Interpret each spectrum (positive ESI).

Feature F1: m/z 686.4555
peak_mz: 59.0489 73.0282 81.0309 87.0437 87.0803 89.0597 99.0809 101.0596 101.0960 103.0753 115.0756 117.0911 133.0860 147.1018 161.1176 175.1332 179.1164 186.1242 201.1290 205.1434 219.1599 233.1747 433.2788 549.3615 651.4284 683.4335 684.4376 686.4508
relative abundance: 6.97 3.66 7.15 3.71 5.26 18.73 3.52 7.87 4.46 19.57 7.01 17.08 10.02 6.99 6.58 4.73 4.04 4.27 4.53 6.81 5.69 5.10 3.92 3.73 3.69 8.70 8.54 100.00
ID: Fragments with one fitting formula: 89.0597 C4H9O2+, 87.0437 C4H7O2+, 73.0282 C3H5O2+, 59.0489 C3H7O+. Possible markers: 89.0597 (polyethylene glycol unit). No formula scored well. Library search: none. Eluted at 2552 s.

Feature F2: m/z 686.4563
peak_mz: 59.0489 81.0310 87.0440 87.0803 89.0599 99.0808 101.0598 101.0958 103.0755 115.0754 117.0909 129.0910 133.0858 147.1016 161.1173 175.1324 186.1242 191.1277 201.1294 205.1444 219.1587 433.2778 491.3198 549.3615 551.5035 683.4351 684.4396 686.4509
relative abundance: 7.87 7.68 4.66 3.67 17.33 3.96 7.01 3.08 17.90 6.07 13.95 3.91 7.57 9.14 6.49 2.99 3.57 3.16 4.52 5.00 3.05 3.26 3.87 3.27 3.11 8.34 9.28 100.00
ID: Best ion formula, uncertain: C36H64NO11+. This spectrum alone may not be enough to confirm it. Eluted at 2555 s.
Fragment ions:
59.0489 = C3H7O+
87.0440 = C4H7O2+
87.0803 = C5H11O+
89.0599 = C4H9O2+
99.0808 = C6H11O+
101.0598 = C5H9O2+
101.0958 = C6H13O+
103.0755 = C5H11O2+
115.0754 = C6H11O2+
117.0909 = C6H13O2+
129.0910 = C7H13O2+
133.0858 = C6H13O3+
147.1016 = C7H15O3+
161.1173 = C8H17O3+
175.1324 = C9H19O3+
191.1277 = C9H19O4+
205.1444 = C10H21O4+
219.1587 = C11H23O4+
433.2778 = C22H41O8+
491.3198 = C25H47O9+
549.3615 = C28H53O10+
686.4509 = C36H64NO11+ precursor

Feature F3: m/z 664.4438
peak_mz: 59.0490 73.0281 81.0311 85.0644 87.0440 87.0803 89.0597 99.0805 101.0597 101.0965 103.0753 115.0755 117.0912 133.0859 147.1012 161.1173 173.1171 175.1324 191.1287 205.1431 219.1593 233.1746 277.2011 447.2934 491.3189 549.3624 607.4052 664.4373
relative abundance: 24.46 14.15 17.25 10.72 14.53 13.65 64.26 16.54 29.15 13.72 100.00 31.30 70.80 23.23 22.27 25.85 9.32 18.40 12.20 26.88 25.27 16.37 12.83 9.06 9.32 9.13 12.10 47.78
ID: Fragments with one fitting formula: 89.0597 C4H9O2+, 87.0440 C4H7O2+, 73.0281 C3H5O2+, 59.0490 C3H7O+. Possible markers: 89.0597 (polyethylene glycol unit). No formula scored well. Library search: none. Eluted at 2555 s.

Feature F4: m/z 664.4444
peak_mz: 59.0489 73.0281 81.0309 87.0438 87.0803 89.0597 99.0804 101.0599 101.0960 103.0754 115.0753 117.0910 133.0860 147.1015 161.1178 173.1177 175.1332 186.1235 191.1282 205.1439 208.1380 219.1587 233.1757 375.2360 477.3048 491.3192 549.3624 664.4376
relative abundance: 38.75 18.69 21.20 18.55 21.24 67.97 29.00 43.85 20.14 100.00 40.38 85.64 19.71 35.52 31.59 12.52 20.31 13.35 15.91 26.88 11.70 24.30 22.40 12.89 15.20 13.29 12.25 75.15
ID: Fragments with one fitting formula: 161.1178 C8H17O3+, 89.0597 C4H9O2+, 87.0438 C4H7O2+, 73.0281 C3H5O2+, 59.0489 C3H7O+. Possible markers: 89.0597 (polyethylene glycol unit). No formula scored well. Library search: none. Eluted at 2557 s.

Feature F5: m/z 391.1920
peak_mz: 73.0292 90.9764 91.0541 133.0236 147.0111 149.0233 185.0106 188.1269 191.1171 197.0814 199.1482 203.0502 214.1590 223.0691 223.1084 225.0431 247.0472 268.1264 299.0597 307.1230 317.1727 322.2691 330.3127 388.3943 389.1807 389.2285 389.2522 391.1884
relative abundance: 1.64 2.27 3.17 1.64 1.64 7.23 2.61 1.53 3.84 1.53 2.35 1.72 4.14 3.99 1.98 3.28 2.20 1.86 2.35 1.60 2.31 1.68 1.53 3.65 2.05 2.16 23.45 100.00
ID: Fragments with one fitting formula: 91.0541 C7H7+, 73.0292 C3H5O2+. No formula scored well. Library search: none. Eluted at 2560 s.

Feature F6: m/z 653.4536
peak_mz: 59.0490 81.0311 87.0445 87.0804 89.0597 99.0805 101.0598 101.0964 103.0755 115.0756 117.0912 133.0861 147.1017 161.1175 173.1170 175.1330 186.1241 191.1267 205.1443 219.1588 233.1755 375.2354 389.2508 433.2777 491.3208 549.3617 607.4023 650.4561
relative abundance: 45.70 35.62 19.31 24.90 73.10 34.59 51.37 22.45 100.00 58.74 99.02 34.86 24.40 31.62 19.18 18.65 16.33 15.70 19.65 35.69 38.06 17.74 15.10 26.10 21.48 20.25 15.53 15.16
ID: Fragments with one fitting formula: 89.0597 C4H9O2+, 87.0445 C4H7O2+, 59.0490 C3H7O+. Possible markers: 89.0597 (polyethylene glycol unit). Formula candidates: C33H65O12+, score 0.17. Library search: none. Eluted at 2560 s.

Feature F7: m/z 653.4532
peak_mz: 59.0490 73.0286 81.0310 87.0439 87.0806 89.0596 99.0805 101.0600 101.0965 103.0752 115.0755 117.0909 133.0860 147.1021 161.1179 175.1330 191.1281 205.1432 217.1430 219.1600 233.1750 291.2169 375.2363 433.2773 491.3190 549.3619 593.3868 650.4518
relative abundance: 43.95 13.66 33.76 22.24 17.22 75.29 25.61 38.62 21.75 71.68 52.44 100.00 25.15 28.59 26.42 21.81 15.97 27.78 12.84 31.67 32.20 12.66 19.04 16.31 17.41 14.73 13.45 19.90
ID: Fragments with one fitting formula: 161.1179 C8H17O3+, 89.0596 C4H9O2+, 87.0439 C4H7O2+, 73.0286 C3H5O2+, 59.0490 C3H7O+. Possible markers: 89.0596 (polyethylene glycol unit). Formula candidates: C33H65O12+, score 0.11. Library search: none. Eluted at 2561 s.

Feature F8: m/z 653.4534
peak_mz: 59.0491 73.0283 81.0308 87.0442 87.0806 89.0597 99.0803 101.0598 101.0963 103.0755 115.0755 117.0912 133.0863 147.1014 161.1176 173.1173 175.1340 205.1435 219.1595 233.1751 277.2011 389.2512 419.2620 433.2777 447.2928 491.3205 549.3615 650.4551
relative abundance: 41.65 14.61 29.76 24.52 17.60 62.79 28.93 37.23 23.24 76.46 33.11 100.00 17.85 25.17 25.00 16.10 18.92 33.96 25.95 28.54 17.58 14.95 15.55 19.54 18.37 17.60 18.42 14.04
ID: Fragments with one fitting formula: 89.0597 C4H9O2+, 87.0442 C4H7O2+, 73.0283 C3H5O2+, 59.0491 C3H7O+. Possible markers: 89.0597 (polyethylene glycol unit). Formula candidates: C33H65O12+, score 0.15. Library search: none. Eluted at 2563 s.

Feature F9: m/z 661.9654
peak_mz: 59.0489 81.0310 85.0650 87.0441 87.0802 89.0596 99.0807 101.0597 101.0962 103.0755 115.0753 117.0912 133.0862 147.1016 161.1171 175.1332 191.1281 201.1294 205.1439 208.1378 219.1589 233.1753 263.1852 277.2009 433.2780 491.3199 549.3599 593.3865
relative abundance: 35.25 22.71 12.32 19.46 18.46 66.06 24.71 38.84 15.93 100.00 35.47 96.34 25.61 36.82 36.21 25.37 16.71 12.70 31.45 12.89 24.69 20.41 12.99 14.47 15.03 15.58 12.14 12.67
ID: Fragments with one fitting formula: 89.0596 C4H9O2+, 87.0441 C4H7O2+, 59.0489 C3H7O+. Possible markers: 89.0596 (polyethylene glycol unit). No formula scored well. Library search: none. Eluted at 2563 s.

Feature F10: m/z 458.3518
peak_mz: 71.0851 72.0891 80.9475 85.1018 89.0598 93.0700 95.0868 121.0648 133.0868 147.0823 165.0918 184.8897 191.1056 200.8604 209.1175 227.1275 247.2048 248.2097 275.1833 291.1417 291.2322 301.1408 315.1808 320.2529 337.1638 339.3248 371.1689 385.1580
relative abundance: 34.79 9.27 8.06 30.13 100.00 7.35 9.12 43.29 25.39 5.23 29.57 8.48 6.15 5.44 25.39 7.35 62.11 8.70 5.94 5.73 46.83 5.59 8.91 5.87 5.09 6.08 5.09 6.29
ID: [M+NH4]+ of C25H44O6; a weak lead is CCCCCCCCCc1ccc(OCCOCCOCCOCCOCCO)cc1 or something close to it. Eluted at 2565 s.
Chance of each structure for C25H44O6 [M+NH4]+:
0.17 CCCCCCCCCc1ccc(OCCOCCOCCOCCOCCO)cc1
0.13 CCCCCCC(C)(C)c1ccc(OCCOCCOCCOCCOCCO)cc1
0.70 something else
Fragment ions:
71.0851 = C5H11+
85.1018 = C6H13+
93.0700 = C7H9+
121.0648 = C8H9O+
165.0918 = C10H13O2+
191.1056 = C12H15O2+
209.1175 = C12H17O3+
227.1275 = C12H19O4+
247.2048 = C17H27O+
315.1808 = C16H27O6+
339.3248 = C22H43O2+

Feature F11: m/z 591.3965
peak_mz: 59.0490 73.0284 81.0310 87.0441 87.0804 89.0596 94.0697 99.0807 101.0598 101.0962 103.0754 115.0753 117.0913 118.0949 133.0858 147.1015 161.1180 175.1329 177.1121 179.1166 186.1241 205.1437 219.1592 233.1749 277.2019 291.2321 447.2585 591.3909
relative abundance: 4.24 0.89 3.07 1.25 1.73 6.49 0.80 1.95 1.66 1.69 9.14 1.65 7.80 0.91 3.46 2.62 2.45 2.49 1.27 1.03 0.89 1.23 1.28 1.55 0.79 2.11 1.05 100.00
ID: Fragments with one fitting formula: 161.1180 C8H17O3+, 89.0596 C4H9O2+, 87.0441 C4H7O2+, 73.0284 C3H5O2+, 59.0490 C3H7O+. Possible markers: 89.0596 (polyethylene glycol unit). Formula candidates: C34H55O8+, score 0.38; C31H59O8S+, score 0.12. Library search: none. Eluted at 2566 s.

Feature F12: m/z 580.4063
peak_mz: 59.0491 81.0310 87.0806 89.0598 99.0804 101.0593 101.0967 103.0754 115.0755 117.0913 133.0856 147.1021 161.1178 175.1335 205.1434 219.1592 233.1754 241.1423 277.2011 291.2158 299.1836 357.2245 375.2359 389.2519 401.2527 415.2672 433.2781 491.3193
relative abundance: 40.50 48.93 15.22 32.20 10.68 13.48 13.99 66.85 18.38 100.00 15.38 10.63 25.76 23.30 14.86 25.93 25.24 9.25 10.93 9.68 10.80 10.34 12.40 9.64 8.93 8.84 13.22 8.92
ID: Fragments with one fitting formula: 161.1178 C8H17O3+, 147.1021 C7H15O3+, 101.0967 C6H13O+, 89.0598 C4H9O2+, 59.0491 C3H7O+. Possible markers: 89.0598 (polyethylene glycol unit). No formula scored well. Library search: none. Eluted at 2567 s.

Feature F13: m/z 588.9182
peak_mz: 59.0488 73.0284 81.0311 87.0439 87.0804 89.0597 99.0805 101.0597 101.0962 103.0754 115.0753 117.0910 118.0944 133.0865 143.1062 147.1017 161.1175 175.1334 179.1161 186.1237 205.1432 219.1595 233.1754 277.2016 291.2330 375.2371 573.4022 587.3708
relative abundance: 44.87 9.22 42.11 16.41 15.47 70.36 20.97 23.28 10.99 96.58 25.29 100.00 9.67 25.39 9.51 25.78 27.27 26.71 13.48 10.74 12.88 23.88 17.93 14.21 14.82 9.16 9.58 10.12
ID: Fragments with one fitting formula: 133.0865 C6H13O3+, 89.0597 C4H9O2+, 87.0439 C4H7O2+, 73.0284 C3H5O2+, 59.0488 C3H7O+. Possible markers: 133.0865 (polyethylene glycol unit), 89.0597 (polyethylene glycol unit). No formula scored well. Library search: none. Eluted at 2569 s.

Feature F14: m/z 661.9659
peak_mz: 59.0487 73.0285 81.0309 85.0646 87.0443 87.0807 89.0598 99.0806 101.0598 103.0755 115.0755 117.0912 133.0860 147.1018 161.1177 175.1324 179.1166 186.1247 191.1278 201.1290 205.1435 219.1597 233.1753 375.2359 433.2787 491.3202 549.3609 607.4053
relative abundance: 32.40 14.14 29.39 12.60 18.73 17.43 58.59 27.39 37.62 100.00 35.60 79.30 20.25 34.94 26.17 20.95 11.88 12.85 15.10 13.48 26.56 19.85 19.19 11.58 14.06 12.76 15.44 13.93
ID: Fragments with one fitting formula: 89.0598 C4H9O2+, 87.0443 C4H7O2+, 73.0285 C3H5O2+, 59.0487 C3H7O+. Possible markers: 89.0598 (polyethylene glycol unit). No formula scored well. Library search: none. Eluted at 2571 s.

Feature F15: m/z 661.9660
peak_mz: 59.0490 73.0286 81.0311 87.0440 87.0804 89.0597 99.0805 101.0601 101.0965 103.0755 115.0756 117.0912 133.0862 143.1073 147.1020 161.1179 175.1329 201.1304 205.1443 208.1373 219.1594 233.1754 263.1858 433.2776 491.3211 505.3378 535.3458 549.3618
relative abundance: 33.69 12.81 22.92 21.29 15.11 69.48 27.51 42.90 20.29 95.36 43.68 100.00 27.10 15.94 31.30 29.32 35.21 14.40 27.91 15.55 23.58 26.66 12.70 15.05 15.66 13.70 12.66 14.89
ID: Fragments with one fitting formula: 161.1179 C8H17O3+, 143.1073 C8H15O2+, 89.0597 C4H9O2+, 87.0440 C4H7O2+, 73.0286 C3H5O2+, 59.0490 C3H7O+. Possible markers: 89.0597 (polyethylene glycol unit). No formula scored well. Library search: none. Eluted at 2572 s.

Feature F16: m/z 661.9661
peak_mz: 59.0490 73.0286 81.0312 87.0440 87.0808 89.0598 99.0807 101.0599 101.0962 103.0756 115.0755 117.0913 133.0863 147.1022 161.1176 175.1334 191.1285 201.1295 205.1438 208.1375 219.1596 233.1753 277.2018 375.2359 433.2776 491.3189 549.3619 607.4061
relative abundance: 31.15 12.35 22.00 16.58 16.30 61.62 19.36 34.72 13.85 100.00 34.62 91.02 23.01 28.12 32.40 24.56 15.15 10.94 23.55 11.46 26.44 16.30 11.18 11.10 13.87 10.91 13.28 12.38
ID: Fragments with one fitting formula: 147.1022 C7H15O3+, 89.0598 C4H9O2+, 87.0440 C4H7O2+, 73.0286 C3H5O2+, 59.0490 C3H7O+. Possible markers: 89.0598 (polyethylene glycol unit). No formula scored well. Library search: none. Eluted at 2574 s.

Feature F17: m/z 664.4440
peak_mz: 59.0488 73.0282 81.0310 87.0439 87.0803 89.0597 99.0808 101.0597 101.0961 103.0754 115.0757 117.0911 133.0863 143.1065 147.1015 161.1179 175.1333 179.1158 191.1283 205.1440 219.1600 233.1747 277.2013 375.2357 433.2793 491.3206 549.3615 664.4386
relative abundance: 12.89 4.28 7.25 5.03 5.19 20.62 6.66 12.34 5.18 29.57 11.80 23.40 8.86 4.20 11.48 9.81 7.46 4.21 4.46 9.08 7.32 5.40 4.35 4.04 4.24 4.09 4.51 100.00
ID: Fragments with one fitting formula: 161.1179 C8H17O3+, 89.0597 C4H9O2+, 87.0439 C4H7O2+, 73.0282 C3H5O2+, 59.0488 C3H7O+. Possible markers: 89.0597 (polyethylene glycol unit). No formula scored well. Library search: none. Eluted at 2576 s.

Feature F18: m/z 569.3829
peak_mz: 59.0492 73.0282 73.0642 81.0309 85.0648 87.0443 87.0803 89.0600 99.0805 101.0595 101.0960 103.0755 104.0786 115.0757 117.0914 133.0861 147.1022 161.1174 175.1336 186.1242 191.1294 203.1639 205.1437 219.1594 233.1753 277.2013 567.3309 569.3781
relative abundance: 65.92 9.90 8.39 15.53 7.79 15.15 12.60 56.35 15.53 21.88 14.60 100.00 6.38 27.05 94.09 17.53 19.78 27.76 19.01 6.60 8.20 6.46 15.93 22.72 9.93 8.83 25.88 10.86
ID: Fragments with one fitting formula: 147.1022 C7H15O3+, 89.0600 C4H9O2+, 87.0443 C4H7O2+, 73.0282 C3H5O2+, 59.0492 C3H7O+. Possible markers: 89.0600 (polyethylene glycol unit). No formula scored well. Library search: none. Eluted at 2577 s.

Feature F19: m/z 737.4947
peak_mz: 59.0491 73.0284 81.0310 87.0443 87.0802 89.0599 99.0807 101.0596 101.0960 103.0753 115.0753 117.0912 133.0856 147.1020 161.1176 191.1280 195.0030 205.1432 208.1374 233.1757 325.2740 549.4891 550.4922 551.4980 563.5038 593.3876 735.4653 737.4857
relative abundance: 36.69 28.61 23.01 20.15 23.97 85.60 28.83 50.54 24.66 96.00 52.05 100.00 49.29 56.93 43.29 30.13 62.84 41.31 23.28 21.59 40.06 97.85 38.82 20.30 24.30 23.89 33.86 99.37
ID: Fragments with one fitting formula: 89.0599 C4H9O2+, 87.0443 C4H7O2+, 73.0284 C3H5O2+, 59.0491 C3H7O+. Possible markers: 89.0599 (polyethylene glycol unit). Formula candidates: C41H69O11+, score 0.10. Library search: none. Eluted at 2577 s.

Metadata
Source: Nocardia
Acquired on: maXis
Preparation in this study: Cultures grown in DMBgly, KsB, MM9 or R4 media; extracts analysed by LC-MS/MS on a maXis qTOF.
Sample metadata: strain: IFM0406; medium: MM9
Project: Dataset Creation from GNPS Molcular Networking - Pseudomonas, streptomycetes, and Nocardia spp.
